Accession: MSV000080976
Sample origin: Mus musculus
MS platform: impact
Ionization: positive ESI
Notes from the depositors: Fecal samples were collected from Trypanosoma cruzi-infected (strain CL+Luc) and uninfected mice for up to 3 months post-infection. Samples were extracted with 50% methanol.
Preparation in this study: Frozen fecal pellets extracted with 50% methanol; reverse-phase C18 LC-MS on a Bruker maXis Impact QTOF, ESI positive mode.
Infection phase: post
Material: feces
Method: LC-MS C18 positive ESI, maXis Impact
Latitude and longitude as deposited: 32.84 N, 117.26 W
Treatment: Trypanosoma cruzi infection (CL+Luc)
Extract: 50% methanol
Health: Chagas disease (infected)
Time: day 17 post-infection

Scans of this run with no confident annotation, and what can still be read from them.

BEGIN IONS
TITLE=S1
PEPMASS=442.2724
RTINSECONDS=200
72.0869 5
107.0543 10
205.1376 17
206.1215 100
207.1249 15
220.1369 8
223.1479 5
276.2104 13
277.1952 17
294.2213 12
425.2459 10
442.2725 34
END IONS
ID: Best ion formula, uncertain: C25H36N3O4+. A better scan would help confirm this. Much of the strong signal is not assigned to this ion.

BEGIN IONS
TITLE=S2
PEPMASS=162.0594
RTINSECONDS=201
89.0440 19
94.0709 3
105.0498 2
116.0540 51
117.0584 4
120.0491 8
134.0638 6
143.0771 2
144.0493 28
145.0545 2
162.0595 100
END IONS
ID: The ion is C6H12NO2S+. A better scan would help confirm this.
Fragment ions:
89.0440 = C4H9S+
116.0540 = C5H10NS+
120.0491 = C4H10NOS+
134.0638 = C5H12NOS+
144.0493 = C6H10NOS+
162.0595 = precursor

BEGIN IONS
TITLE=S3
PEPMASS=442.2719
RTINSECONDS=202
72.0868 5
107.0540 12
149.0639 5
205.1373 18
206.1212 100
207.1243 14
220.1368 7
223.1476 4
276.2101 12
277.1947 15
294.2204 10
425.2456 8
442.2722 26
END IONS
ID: Best ion formula, uncertain: C25H36N3O4+. A better scan would help confirm this. Much of the strong signal is not assigned to this ion.

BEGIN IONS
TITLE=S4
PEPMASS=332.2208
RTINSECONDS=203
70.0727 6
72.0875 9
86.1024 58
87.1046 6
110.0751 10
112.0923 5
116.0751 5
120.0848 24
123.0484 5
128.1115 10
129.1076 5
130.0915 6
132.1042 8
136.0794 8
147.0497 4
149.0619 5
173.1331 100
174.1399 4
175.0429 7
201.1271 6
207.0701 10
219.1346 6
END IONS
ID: Best ion formula, uncertain: C15H30N3O5+.
Fragment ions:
132.1042 = C6H14NO2+
149.0619 = C9H9O2+
173.1331 = C13H17+
219.1346 = C9H19N2O4+
Chance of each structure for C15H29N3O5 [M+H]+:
Ser-Leu-Leu, CC(C)CC(NC(=O)C(CC(C)C)NC(=O)C(N)CO)C(=O)O 0.15
Ser-Ile-Ile, CCC(C)C(NC(=O)C(NC(=O)C(N)CO)C(C)CC)C(=O)O 0.04
Thr-Val-Leu, CC(C)CC(NC(=O)C(NC(=O)C(N)C(C)O)C(C)C)C(=O)O 0.04
Ser-Ile-Leu, CCC(C)C(NC(=O)C(N)CO)C(=O)NC(CC(C)C)C(=O)O 0.04
Ser-Leu-Ile, CCC(C)C(NC(=O)C(CC(C)C)NC(=O)C(N)CO)C(=O)O 0.03
other 0.70

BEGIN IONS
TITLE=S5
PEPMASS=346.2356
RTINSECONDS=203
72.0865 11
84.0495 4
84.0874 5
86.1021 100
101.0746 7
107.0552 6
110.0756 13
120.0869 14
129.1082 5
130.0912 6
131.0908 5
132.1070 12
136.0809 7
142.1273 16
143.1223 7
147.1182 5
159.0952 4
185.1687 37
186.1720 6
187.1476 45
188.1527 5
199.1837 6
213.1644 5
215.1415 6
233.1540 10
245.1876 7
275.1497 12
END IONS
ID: Likely formula C16H31N3O5 ([M+H]+, ion C16H32N3O5+). Much of the strong signal is not assigned to this ion.

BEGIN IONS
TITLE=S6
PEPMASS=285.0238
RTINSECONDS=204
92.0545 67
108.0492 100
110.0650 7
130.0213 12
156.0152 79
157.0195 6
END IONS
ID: Likely Sulfachloropyridazine, Nc1ccc(S(=O)(=O)Nc2ccc(Cl)nn2)cc1 (C10H9ClN4O2S, [M+H]+). Much of the strong signal is not assigned to this ion.

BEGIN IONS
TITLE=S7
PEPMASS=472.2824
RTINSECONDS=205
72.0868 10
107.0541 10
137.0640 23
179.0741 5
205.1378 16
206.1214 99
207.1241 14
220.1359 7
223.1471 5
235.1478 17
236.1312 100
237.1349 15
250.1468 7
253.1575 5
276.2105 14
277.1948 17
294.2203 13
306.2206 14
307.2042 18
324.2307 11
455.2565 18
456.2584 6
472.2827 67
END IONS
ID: Best ion formula, uncertain: C26H38N3O5+.
Fragment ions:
220.1359 = C13H18NO2+
223.1471 = C12H19N2O2+
235.1478 = C18H19+
236.1312 = C13H18NO3+
250.1468 = C14H20NO3+
253.1575 = C13H21N2O3+
294.2203 = C16H28N3O2+
307.2042 = C17H27N2O3+
324.2307 = C17H30N3O3+
455.2565 = C26H35N2O5+
472.2827 = precursor
Chance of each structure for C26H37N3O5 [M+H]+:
COc1cc(CCC(=O)NCCCN(CCCCN)C(=O)CCc2ccc(O)cc2)ccc1O (in silico) 0.07
COc1cc(CCC(=O)NCCCCNCCCNC(=O)CCc2ccc(O)cc2)ccc1O (in silico) 0.03
other 0.90

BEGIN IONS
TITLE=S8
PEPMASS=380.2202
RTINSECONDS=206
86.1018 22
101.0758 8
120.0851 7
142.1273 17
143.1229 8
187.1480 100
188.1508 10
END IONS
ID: Likely formula C19H29N3O5 ([M+H]+, ion C19H30N3O5+).
Fragment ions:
187.1480 = C14H19+
Chance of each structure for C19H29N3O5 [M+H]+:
Thr-Leu-Phe, CC(C)CC(NC(=O)C(N)C(C)O)C(=O)NC(Cc1ccccc1)C(=O)O 0.12
Thr-Ile-Phe, CCC(C)C(NC(=O)C(N)C(C)O)C(=O)NC(Cc1ccccc1)C(=O)O 0.11
other 0.77

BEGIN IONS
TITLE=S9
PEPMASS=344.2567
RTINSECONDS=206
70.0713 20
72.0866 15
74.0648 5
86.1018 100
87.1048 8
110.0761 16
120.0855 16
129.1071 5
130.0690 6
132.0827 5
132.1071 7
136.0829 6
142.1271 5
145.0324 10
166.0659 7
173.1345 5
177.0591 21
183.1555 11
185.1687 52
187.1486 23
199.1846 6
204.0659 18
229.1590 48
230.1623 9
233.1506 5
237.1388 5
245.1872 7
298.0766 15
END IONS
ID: Likely formula C17H33N3O4 ([M+H]+, ion C17H34N3O4+). Much of the strong signal is not assigned to this ion.

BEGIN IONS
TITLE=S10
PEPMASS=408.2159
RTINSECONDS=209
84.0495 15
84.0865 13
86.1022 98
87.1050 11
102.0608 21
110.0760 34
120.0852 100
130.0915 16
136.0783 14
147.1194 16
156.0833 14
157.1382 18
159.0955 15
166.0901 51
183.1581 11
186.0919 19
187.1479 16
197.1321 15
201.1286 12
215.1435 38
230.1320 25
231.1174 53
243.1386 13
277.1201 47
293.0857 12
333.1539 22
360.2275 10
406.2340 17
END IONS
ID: Likely formula C20H29N3O6 ([M+H]+, ion C20H30N3O6+).

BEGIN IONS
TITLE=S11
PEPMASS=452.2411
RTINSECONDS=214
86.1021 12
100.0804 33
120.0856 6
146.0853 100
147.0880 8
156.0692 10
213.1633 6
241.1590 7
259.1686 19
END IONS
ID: Likely formula C22H33N3O7 ([M+H]+, ion C22H34N3O7+). Class: Carboxylic acids and derivatives.
Fragment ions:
213.1633 = C16H21+
241.1590 = C17H21O+

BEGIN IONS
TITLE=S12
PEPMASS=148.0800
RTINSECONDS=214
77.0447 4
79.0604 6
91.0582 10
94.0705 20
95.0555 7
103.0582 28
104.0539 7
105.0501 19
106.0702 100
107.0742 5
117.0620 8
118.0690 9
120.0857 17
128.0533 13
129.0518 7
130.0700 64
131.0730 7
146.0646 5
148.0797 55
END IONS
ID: Likely formula C6H13NOS ([M+H]+, ion C6H14NOS+). A better scan would help confirm this.
Fragment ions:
91.0582 = C4H11S+
103.0582 = C5H11S+
104.0539 = C4H10NS+
106.0702 = C4H12NS+
118.0690 = C5H12NS+
120.0857 = C5H14NS+
130.0700 = C6H12NS+
148.0797 = precursor

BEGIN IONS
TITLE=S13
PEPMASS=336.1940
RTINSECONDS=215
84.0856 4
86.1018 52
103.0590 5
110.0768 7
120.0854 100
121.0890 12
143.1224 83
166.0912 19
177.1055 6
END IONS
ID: Best ion formula, uncertain: C17H26N3O4+. A better scan would help confirm this. Much of the strong signal is not assigned to this ion.

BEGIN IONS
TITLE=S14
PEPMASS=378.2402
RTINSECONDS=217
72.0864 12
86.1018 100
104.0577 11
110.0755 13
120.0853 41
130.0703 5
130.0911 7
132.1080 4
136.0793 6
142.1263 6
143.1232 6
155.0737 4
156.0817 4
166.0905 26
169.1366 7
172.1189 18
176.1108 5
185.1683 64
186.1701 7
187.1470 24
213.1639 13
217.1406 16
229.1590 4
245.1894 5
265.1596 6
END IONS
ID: Best ion formula, uncertain: C20H32N3O4+. Much of the strong signal is not assigned to this ion.

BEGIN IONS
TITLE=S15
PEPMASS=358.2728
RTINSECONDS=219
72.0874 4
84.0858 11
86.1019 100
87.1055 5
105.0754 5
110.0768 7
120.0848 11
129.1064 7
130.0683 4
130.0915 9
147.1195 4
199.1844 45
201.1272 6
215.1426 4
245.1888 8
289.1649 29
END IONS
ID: Best ion formula, uncertain: C18H36N3O4+. Much of the strong signal is not assigned to this ion.

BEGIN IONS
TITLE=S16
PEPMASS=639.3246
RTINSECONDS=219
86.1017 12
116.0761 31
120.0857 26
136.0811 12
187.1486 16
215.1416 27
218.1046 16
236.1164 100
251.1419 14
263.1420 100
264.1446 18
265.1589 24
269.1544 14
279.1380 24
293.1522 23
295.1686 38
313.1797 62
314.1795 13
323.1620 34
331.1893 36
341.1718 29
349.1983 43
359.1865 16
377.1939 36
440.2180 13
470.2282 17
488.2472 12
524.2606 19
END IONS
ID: Likely formula C30H46N4O11 ([M+H]+, ion C30H47N4O11+). Class: Carboxylic acids and derivatives.
Fragment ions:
187.1486 = C14H19+
215.1416 = C10H19N2O3+
218.1046 = C9H16NO5+
251.1419 = C13H19N2O3+
263.1420 = C14H19N2O3+
269.1544 = C18H21O2+
293.1522 = C15H21N2O4+
323.1620 = C16H23N2O5+
377.1939 = C16H29N2O8+
524.2606 = C25H38N3O9+
Chance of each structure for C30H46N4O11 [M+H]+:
CC(C)CC(NC(=O)C(NCC(=O)C(O)C(O)C(O)CO)C(C)O)C(=O)NC(Cc1ccccc1)C(=O)N1CCCC1C(=O)O (in silico) 0.09
CCC(C)C(NC(=O)C(NCC(=O)C(O)C(O)C(O)CO)C(C)O)C(=O)NC(Cc1ccccc1)C(=O)N1CCCC1C(=O)O (in silico) 0.09
other 0.82

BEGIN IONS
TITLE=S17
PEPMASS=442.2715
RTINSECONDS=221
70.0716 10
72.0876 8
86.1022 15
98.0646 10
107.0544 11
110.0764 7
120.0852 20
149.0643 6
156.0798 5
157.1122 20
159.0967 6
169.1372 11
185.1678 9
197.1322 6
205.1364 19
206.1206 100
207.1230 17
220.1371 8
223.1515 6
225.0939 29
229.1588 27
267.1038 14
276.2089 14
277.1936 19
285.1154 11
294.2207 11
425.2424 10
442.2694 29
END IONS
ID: Best ion formula, uncertain: C25H36N3O4+.
Fragment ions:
197.1322 = C15H17+
205.1364 = C12H17N2O+
206.1206 = C12H16NO2+
223.1515 = C17H19+
225.0939 = C15H13O2+
267.1038 = C17H15O3+
276.2089 = C16H26N3O+
277.1936 = C16H25N2O2+
285.1154 = C17H17O4+
425.2424 = C25H33N2O4+
442.2694 = precursor
Chance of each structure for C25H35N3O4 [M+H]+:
O=C(CCc1ccc(O)cc1)NCCCCNCCCNC(=O)CCc1ccc(O)cc1 (in silico) 0.07
NCCCCN(CCCNC(=O)CCc1ccc(O)cc1)C(=O)CCc1ccc(O)cc1 (in silico) 0.04
other 0.89

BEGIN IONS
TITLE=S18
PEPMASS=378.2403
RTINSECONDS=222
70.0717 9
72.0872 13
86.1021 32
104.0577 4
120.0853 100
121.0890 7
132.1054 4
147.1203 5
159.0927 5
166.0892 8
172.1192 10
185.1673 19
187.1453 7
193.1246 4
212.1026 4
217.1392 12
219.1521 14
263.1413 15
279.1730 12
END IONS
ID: The ion is C20H32N3O4+. A better scan would help confirm this. Much of the strong signal is not assigned to this ion.

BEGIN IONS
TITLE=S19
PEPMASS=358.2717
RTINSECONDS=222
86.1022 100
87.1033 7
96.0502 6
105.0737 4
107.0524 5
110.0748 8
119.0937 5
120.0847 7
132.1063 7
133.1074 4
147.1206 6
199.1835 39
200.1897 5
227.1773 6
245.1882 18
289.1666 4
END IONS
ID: Best ion formula, uncertain: C18H36N3O4+. Much of the strong signal is not assigned to this ion.
